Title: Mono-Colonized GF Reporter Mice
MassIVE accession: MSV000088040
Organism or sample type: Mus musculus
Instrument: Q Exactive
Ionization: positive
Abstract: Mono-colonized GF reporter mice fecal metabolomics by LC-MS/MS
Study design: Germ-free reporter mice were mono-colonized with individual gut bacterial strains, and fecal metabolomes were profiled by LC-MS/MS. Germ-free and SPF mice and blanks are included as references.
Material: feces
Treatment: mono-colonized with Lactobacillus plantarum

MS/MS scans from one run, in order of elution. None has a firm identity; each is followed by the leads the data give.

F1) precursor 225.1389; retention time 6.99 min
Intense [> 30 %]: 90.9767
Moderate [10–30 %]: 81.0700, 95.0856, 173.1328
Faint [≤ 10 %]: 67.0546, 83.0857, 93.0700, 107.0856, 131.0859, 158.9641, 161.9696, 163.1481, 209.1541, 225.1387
Ion formula probably C15H17N2+. The call may need more than this one scan. Some main peaks are unassigned, so the spectrum may be mixed.

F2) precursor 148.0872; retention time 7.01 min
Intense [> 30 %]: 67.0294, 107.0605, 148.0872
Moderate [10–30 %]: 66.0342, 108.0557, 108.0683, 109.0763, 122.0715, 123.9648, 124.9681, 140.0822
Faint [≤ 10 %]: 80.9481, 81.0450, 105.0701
Ion formula probably C8H10N3+.
Assigned peaks: m/z 66.0342 C4H4N+ (loss of C4H6N2) | m/z 67.0294 C3H3N2+ (loss of C5H7N) | m/z 81.0450 C4H5N2+ (loss of C4H5N) | m/z 107.0605 C6H7N2+ (loss of C2H3N) | m/z 108.0557 C5H6N3+ (loss of C3H4) | m/z 108.0683 C6H8N2+• | m/z 109.0763 C6H9N2+ (loss of C2HN) | m/z 122.0715 C6H8N3+ (loss of C2H2) | m/z 148.0872 C8H10N3+ (precursor)

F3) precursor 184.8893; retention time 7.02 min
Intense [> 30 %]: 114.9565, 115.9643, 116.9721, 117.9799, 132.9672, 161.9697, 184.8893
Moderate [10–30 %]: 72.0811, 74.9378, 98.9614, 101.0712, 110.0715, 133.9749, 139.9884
Likely inorganic or metal-containing ion.
